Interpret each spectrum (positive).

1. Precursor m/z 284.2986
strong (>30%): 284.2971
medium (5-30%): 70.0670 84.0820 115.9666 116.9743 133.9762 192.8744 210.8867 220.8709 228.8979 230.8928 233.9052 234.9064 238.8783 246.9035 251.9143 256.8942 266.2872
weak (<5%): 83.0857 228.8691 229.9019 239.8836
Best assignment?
Likely inorganic or metal-containing ion. Retention 9.3 min.

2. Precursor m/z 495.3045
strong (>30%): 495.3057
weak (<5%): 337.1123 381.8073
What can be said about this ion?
The ion is C29H45NaO3P+. This ion alone may not settle the call. Retention 9.3 min.

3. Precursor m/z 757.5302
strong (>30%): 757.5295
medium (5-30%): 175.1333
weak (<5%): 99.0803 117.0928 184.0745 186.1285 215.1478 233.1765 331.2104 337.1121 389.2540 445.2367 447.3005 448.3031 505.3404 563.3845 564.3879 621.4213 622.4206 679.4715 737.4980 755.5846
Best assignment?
Ion formula probably C42H75N2NaO6P+. This ion alone may not settle the call. Retention 9.4 min.
Assigned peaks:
- 757.5295 precursor
- 186.1285 C13H16N+
- 175.1333 C9H19O3+
- 117.0928 C6H13O2+
- 99.0803 C6H11O+

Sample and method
Sample origin: Homo sapiens
Mass spectrometer: maXis
Preparation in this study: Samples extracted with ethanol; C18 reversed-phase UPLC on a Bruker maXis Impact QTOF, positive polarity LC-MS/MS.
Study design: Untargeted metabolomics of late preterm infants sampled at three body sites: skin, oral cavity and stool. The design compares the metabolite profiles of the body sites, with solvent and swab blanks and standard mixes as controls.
Material: oral cavity swab
Clinical group: healthy late preterm infant
Method: C18 RP-UPLC maXis Impact positive mode
Accession: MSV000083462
